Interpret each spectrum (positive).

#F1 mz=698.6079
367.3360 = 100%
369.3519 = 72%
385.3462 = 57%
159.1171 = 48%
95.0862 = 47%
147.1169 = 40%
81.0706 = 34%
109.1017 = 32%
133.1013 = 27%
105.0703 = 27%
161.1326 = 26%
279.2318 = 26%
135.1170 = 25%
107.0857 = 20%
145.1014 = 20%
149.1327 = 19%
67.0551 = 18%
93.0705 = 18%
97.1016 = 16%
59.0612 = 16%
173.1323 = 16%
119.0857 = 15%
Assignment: C45H80NO4+; most likely C45H76O4 as [M+NH4]+. No structure assigned. Confidence 0.80. Elutes at 11.4 min.
Annotated peaks: 385.3462: C27H45O+ | 369.3519: C27H45+ | 367.3360: C27H43+ | 279.2318: C18H31O2+ | 173.1323: C13H17+ | 161.1326: C12H17+ | 159.1171: C12H15+ | 149.1327: C11H17+ | 147.1169: C11H15+ | 145.1014: C11H13+ | 135.1170: C10H15+ | 133.1013: C10H13+ | 119.0857: C9H11+ | 109.1017: C8H13+ | 107.0857: C8H11+ | 105.0703: C8H9+ | 97.1016: C7H13+ | 95.0862: C7H11+ | 93.0705: C7H9+ | 81.0706: C6H9+ | 67.0551: C5H7+

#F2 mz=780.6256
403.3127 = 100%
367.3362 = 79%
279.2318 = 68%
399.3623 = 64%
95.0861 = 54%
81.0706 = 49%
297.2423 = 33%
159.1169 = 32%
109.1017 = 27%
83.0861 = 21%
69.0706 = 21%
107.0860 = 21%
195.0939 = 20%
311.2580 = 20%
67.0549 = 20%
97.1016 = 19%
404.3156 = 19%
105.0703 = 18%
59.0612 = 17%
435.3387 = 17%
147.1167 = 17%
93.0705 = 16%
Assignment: Low-mass fragments fit 159.1169 C12H15+, 147.1167 C11H15+, 109.1017 C8H13+, 107.0860 C8H11+, 105.0703 C8H9+, 97.1016 C7H13+, 95.0861 C7H11+, 93.0705 C7H9+, 83.0861 C6H11+, 81.0706 C6H9+, 69.0706 C5H9+, 67.0549 C5H7+, 59.0612 C2H7N2+. Elutes at 11.4 min.

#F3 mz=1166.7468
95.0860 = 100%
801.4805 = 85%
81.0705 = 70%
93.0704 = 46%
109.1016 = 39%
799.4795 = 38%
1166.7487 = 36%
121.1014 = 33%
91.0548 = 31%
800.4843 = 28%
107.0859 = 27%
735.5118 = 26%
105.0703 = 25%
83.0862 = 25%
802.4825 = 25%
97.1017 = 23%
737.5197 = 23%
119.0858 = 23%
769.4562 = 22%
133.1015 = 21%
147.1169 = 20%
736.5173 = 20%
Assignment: Low-mass fragments fit 147.1169 C11H15+, 133.1015 C10H13+, 121.1014 C9H13+, 119.0858 C9H11+, 109.1016 C8H13+, 107.0859 C8H11+, 105.0703 C8H9+, 97.1017 C7H13+, 95.0860 C7H11+, 93.0704 C7H9+, 91.0548 C7H7+, 83.0862 C6H11+, 81.0705 C6H9+. Often a marker: 91.0548 (benzyl or tropylium); isomers are possible. Elutes at 11.4 min.

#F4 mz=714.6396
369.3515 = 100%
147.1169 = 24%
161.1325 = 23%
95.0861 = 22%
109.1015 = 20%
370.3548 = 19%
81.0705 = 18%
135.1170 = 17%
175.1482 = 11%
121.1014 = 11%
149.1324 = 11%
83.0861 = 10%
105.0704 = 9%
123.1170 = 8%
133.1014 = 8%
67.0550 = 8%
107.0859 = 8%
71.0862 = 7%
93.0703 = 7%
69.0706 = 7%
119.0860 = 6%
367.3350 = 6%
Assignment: Ion formula probably C46H84NO4+. Confidence 0.76. Elutes at 11.4 min.
Annotated peaks: 369.3515: C27H45+ | 367.3350: C27H43+ | 175.1482: C13H19+ | 161.1325: C12H17+ | 149.1324: C11H17+ | 147.1169: C11H15+ | 135.1170: C10H15+ | 133.1014: C10H13+ | 123.1170: C9H15+ | 121.1014: C9H13+ | 119.0860: C9H11+ | 109.1015: C8H13+ | 107.0859: C8H11+ | 105.0704: C8H9+ | 95.0861: C7H11+ | 93.0703: C7H9+ | 83.0861: C6H11+ | 81.0705: C6H9+ | 71.0862: C5H11+ | 69.0706: C5H9+ | 67.0550: C5H7+

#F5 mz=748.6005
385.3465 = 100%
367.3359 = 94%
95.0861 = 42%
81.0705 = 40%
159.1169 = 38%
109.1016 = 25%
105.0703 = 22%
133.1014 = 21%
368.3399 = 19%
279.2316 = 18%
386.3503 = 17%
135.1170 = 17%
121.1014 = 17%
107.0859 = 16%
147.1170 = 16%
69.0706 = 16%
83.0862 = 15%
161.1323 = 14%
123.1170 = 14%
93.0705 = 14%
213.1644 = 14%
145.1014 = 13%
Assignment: Low-mass fragments fit 159.1169 C12H15+, 147.1170 C11H15+, 145.1014 C11H13+, 135.1170 C10H15+, 133.1014 C10H13+, 123.1170 C9H15+, 121.1014 C9H13+, 109.1016 C8H13+, 107.0859 C8H11+, 105.0703 C8H9+, 95.0861 C7H11+, 93.0705 C7H9+, 83.0862 C6H11+, 81.0705 C6H9+, 69.0706 C5H9+. Elutes at 11.4 min.

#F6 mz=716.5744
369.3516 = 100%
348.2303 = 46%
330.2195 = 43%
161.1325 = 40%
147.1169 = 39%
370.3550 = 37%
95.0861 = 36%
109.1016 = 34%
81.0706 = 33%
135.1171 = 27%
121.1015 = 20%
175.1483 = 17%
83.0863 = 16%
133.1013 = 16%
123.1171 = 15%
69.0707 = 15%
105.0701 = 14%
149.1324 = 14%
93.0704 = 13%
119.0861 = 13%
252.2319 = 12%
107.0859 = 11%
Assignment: Low-mass fragments fit 161.1325 C12H17+, 149.1324 C11H17+, 147.1169 C11H15+, 135.1171 C10H15+, 133.1013 C10H13+, 123.1171 C9H15+, 121.1015 C9H13+, 119.0861 C9H11+, 109.1016 C8H13+, 107.0859 C8H11+, 105.0701 C8H9+, 95.0861 C7H11+, 93.0704 C7H9+, 83.0863 C6H11+, 81.0706 C6H9+, 69.0707 C5H9+. Elutes at 11.4 min.

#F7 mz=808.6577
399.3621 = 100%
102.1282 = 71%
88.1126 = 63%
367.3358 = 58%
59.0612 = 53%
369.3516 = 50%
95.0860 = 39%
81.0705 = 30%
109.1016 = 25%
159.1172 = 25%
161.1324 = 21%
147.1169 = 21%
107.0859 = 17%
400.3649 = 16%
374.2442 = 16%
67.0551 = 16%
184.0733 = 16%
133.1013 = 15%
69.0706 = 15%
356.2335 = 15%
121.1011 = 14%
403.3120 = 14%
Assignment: Low-mass fragments fit 161.1324 C12H17+, 159.1172 C12H15+, 147.1169 C11H15+, 133.1013 C10H13+, 121.1011 C9H13+, 109.1016 C8H13+, 107.0859 C8H11+, 102.1282 C6H16N+, 95.0860 C7H11+, 88.1126 C5H14N+, 81.0705 C6H9+, 69.0706 C5H9+, 67.0551 C5H7+, 59.0612 C2H7N2+. Elutes at 11.4 min.

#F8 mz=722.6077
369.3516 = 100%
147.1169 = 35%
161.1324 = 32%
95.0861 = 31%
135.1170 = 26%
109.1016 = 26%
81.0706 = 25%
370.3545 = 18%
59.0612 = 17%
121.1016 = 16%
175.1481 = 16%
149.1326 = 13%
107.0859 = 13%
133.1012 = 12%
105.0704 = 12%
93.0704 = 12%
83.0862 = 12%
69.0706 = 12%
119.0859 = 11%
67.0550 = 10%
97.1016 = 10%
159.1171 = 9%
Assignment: Likely the lipid CE 20:4;O2 (C47H76O4, [M+NH4]+). Confidence 0.88. Elutes at 11.5 min.
Annotated peaks: 369.3516: C27H45+ | 175.1481: C13H19+ | 161.1324: C12H17+ | 159.1171: C12H15+ | 149.1326: C11H17+ | 147.1169: C11H15+ | 135.1170: C10H15+ | 133.1012: C10H13+ | 121.1016: C9H13+ | 119.0859: C9H11+ | 109.1016: C8H13+ | 107.0859: C8H11+ | 105.0704: C8H9+ | 97.1016: C7H13+ | 95.0861: C7H11+ | 93.0704: C7H9+ | 83.0862: C6H11+ | 81.0706: C6H9+ | 69.0706: C5H9+ | 67.0550: C5H7+

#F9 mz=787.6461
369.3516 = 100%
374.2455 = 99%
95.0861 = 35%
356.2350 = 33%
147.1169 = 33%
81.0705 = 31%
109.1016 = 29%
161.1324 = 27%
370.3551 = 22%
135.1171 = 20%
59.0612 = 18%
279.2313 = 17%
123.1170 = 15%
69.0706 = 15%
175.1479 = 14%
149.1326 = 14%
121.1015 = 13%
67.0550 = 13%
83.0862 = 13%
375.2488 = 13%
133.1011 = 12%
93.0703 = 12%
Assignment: Low-mass fragments fit 161.1324 C12H17+, 149.1326 C11H17+, 147.1169 C11H15+, 135.1171 C10H15+, 133.1011 C10H13+, 123.1170 C9H15+, 121.1015 C9H13+, 109.1016 C8H13+, 95.0861 C7H11+, 93.0703 C7H9+, 83.0862 C6H11+, 81.0705 C6H9+, 69.0706 C5H9+, 67.0550 C5H7+, 59.0612 C2H7N2+. Elutes at 11.5 min.

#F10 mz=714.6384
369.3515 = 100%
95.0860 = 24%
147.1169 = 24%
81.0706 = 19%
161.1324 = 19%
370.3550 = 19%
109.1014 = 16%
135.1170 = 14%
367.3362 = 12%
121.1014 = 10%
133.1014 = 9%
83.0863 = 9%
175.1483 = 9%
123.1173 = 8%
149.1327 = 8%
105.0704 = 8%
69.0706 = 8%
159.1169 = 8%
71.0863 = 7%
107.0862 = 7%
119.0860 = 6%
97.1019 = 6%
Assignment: Ion formula probably C46H84NO4+. Confidence 0.76. Elutes at 11.6 min.
Annotated peaks: 369.3515: C27H45+ | 367.3362: C27H43+ | 175.1483: C13H19+ | 161.1324: C12H17+ | 159.1169: C12H15+ | 149.1327: C11H17+ | 147.1169: C11H15+ | 135.1170: C10H15+ | 133.1014: C10H13+ | 123.1173: C9H15+ | 121.1014: C9H13+ | 119.0860: C9H11+ | 109.1014: C8H13+ | 107.0862: C8H11+ | 105.0704: C8H9+ | 97.1019: C7H13+ | 95.0860: C7H11+ | 83.0863: C6H11+ | 81.0706: C6H9+ | 71.0863: C5H11+ | 69.0706: C5H9+

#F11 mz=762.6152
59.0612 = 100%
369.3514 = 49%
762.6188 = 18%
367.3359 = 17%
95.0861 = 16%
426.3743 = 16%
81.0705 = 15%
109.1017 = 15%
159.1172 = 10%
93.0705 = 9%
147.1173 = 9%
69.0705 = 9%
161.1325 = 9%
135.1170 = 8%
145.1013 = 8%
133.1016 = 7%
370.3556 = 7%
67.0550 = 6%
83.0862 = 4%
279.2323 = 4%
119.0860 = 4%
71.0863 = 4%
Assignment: Low-mass fragments fit 161.1325 C12H17+, 159.1172 C12H15+, 147.1173 C11H15+, 145.1013 C11H13+, 135.1170 C10H15+, 133.1016 C10H13+, 109.1017 C8H13+, 95.0861 C7H11+, 93.0705 C7H9+, 81.0705 C6H9+, 69.0705 C5H9+, 67.0550 C5H7+, 59.0612 C2H7N2+. Elutes at 11.6 min.

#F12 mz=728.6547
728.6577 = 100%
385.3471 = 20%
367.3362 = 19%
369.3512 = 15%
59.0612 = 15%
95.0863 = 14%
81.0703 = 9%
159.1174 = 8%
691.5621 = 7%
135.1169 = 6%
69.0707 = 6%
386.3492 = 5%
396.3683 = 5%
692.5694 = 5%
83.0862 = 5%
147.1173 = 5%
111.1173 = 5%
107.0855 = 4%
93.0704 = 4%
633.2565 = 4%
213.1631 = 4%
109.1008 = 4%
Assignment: Low-mass fragments fit 159.1174 C12H15+, 147.1173 C11H15+, 135.1169 C10H15+, 111.1173 C8H15+, 107.0855 C8H11+, 95.0863 C7H11+, 93.0704 C7H9+, 83.0862 C6H11+, 81.0703 C6H9+, 69.0707 C5H9+, 59.0612 C2H7N2+. Elutes at 11.6 min.

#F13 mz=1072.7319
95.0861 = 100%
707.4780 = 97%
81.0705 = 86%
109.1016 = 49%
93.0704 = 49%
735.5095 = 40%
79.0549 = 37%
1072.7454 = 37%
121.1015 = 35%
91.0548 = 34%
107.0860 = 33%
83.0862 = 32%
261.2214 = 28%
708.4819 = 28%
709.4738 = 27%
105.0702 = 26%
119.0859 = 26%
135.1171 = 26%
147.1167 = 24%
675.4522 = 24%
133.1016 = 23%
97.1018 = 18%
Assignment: Low-mass fragments fit 147.1167 C11H15+, 135.1171 C10H15+, 133.1016 C10H13+, 121.1015 C9H13+, 119.0859 C9H11+, 109.1016 C8H13+, 107.0860 C8H11+, 105.0702 C8H9+, 97.1018 C7H13+, 95.0861 C7H11+, 93.0704 C7H9+, 91.0548 C7H7+, 83.0862 C6H11+, 81.0705 C6H9+, 79.0549 C6H7+. Often a marker: 91.0548 (benzyl or tropylium); isomers are possible. Elutes at 11.6 min.

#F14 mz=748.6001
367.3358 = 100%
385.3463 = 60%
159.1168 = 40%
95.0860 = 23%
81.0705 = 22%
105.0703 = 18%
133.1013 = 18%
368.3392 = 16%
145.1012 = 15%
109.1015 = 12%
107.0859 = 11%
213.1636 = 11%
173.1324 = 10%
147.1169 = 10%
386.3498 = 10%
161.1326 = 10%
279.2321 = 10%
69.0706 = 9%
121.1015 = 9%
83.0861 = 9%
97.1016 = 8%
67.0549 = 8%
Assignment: Low-mass fragments fit 161.1326 C12H17+, 159.1168 C12H15+, 147.1169 C11H15+, 145.1012 C11H13+, 133.1013 C10H13+, 121.1015 C9H13+, 109.1015 C8H13+, 107.0859 C8H11+, 105.0703 C8H9+, 97.1016 C7H13+, 95.0860 C7H11+, 83.0861 C6H11+, 81.0705 C6H9+, 69.0706 C5H9+, 67.0549 C5H7+. Candidate ion formulas, none certain: C52H78NO2+ (score 0.15, explains 92%). Elutes at 11.7 min.

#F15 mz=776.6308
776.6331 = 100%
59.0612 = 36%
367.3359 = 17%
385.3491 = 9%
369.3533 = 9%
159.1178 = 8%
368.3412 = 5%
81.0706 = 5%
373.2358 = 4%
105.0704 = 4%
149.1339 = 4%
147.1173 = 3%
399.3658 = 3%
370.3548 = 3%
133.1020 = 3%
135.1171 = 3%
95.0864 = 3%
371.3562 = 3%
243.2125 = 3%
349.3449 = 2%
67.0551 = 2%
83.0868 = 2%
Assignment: Low-mass fragments fit 159.1178 C12H15+, 149.1339 C11H17+, 147.1173 C11H15+, 135.1171 C10H15+, 133.1020 C10H13+, 105.0704 C8H9+, 95.0864 C7H11+, 83.0868 C6H11+, 81.0706 C6H9+, 67.0551 C5H7+, 59.0612 C2H7N2+. Elutes at 11.7 min.

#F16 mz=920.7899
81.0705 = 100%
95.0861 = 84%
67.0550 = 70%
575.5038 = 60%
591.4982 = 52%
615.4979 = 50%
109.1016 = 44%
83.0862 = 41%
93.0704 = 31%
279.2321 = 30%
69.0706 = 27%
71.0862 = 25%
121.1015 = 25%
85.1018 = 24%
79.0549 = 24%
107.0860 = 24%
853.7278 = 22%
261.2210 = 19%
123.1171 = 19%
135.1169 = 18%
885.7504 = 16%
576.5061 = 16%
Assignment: Ion formula probably C56H106NO8+. Elutes at 11.7 min.
Annotated peaks: 885.7504: C56H101O7+ (loss of H2O + NH3) | 853.7278: C55H97O6+ (loss of CH9NO2) | 591.4982: C37H67O5+ | 575.5038: C37H67O4+ | 279.2321: C18H31O2+ | 261.2210: C18H29O+ | 135.1169: C10H15+ | 123.1171: C9H15+ | 121.1015: C9H13+ | 109.1016: C8H13+ | 107.0860: C8H11+ | 95.0861: C7H11+ | 93.0704: C7H9+ | 85.1018: C6H13+ | 83.0862: C6H11+ | 81.0705: C6H9+ | 79.0549: C6H7+ | 71.0862: C5H11+ | 69.0706: C5H9+ | 67.0550: C5H7+

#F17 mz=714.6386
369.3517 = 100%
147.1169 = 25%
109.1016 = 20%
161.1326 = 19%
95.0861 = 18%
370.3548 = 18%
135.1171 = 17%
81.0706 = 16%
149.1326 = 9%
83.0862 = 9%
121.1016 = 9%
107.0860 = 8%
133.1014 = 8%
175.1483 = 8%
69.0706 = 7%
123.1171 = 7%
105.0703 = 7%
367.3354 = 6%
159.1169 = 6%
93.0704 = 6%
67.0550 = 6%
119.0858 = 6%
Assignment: Ion formula probably C46H84NO4+. Confidence 0.76. Elutes at 11.7 min.
Annotated peaks: 369.3517: C27H45+ | 367.3354: C27H43+ | 175.1483: C13H19+ | 161.1326: C12H17+ | 159.1169: C12H15+ | 149.1326: C11H17+ | 147.1169: C11H15+ | 135.1171: C10H15+ | 133.1014: C10H13+ | 123.1171: C9H15+ | 121.1016: C9H13+ | 119.0858: C9H11+ | 109.1016: C8H13+ | 107.0860: C8H11+ | 105.0703: C8H9+ | 95.0861: C7H11+ | 93.0704: C7H9+ | 83.0862: C6H11+ | 81.0706: C6H9+ | 69.0706: C5H9+ | 67.0550: C5H7+

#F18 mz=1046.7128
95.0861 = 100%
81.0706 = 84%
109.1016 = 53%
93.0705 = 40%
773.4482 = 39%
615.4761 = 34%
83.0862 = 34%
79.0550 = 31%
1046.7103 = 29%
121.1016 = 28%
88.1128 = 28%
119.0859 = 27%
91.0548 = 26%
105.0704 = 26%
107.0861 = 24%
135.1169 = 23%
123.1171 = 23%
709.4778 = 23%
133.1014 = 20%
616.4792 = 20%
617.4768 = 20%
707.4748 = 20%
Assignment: Low-mass fragments fit 135.1169 C10H15+, 133.1014 C10H13+, 123.1171 C9H15+, 121.1016 C9H13+, 119.0859 C9H11+, 109.1016 C8H13+, 107.0861 C8H11+, 105.0704 C8H9+, 95.0861 C7H11+, 93.0705 C7H9+, 91.0548 C7H7+, 88.1128 C5H14N+, 83.0862 C6H11+, 81.0706 C6H9+, 79.0550 C6H7+. Often a marker: 91.0548 (benzyl or tropylium); isomers are possible. Elutes at 11.7 min.

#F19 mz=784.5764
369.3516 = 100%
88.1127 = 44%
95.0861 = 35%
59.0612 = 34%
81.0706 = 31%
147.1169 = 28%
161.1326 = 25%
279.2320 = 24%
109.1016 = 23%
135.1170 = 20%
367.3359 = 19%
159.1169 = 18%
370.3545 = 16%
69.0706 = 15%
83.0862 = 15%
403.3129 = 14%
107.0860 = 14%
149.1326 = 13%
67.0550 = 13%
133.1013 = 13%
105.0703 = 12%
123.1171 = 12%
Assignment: Low-mass fragments fit 161.1326 C12H17+, 159.1169 C12H15+, 149.1326 C11H17+, 147.1169 C11H15+, 135.1170 C10H15+, 133.1013 C10H13+, 123.1171 C9H15+, 109.1016 C8H13+, 107.0860 C8H11+, 105.0703 C8H9+, 95.0861 C7H11+, 88.1127 C5H14N+, 83.0862 C6H11+, 81.0706 C6H9+, 69.0706 C5H9+, 67.0550 C5H7+, 59.0612 C2H7N2+. Elutes at 11.7 min.

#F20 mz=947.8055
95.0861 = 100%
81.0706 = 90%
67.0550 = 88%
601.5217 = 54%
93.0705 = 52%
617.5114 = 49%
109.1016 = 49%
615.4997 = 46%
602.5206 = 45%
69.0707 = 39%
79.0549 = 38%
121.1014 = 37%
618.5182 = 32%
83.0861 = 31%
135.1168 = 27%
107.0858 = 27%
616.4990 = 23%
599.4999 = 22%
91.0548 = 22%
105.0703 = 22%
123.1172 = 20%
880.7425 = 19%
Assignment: Ion formula probably C57H107N2O8+. Another ion of the same compound would help confirm this. Confidence 0.82. Elutes at 11.7 min.
Annotated peaks: 880.7425: C56H98NO6+ (loss of CH9NO2) | 616.4990: C38H66NO5+ | 602.5206: C38H68NO4+ | 601.5217: C39H69O4+ | 599.4999: C34H67N2O6+ | 135.1168: C10H15+ | 123.1172: C9H15+ | 121.1014: C9H13+ | 109.1016: C8H13+ | 107.0858: C8H11+ | 105.0703: C8H9+ | 95.0861: C7H11+ | 93.0705: C7H9+ | 91.0548: C7H7+ | 83.0861: C6H11+ | 81.0706: C6H9+ | 79.0549: C6H7+ | 69.0707: C5H9+ | 67.0550: C5H7+

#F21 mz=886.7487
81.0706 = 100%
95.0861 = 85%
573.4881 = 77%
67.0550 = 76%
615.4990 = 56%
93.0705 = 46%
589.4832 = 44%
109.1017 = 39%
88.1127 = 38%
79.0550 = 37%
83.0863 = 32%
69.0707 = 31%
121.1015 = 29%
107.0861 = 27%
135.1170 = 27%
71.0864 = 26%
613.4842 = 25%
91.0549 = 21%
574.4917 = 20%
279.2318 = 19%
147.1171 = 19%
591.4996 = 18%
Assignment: Ion formula probably C55H100NO7+. Confidence 0.84. Elutes at 11.7 min.
Annotated peaks: 615.4990: C39H67O5+ | 613.4842: C39H65O5+ | 591.4996: C37H67O5+ | 589.4832: C37H65O5+ | 573.4881: C37H65O4+ | 279.2318: C18H31O2+ | 147.1171: C11H15+ | 135.1170: C10H15+ | 121.1015: C9H13+ | 109.1017: C8H13+ | 107.0861: C8H11+ | 95.0861: C7H11+ | 93.0705: C7H9+ | 91.0549: C7H7+ | 83.0863: C6H11+ | 81.0706: C6H9+ | 79.0550: C6H7+ | 71.0864: C5H11+ | 69.0707: C5H9+ | 67.0550: C5H7+

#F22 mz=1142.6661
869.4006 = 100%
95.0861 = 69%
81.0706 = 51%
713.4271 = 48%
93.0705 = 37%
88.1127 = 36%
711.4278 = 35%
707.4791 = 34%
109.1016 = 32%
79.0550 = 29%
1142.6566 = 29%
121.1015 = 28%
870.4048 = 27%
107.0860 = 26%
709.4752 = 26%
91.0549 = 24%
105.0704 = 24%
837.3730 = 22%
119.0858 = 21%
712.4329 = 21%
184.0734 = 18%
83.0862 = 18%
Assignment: Low-mass fragments fit 121.1015 C9H13+, 119.0858 C9H11+, 109.1016 C8H13+, 107.0860 C8H11+, 105.0704 C8H9+, 95.0861 C7H11+, 93.0705 C7H9+, 91.0549 C7H7+, 88.1127 C5H14N+, 83.0862 C6H11+, 81.0706 C6H9+, 79.0550 C6H7+. Often a marker: 91.0549 (benzyl or tropylium); isomers are possible. Elutes at 11.8 min.

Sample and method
Organism or sample type: Homo sapiens
Extract: chloroform/methanol (2:1)
Material: plasma
Dataset: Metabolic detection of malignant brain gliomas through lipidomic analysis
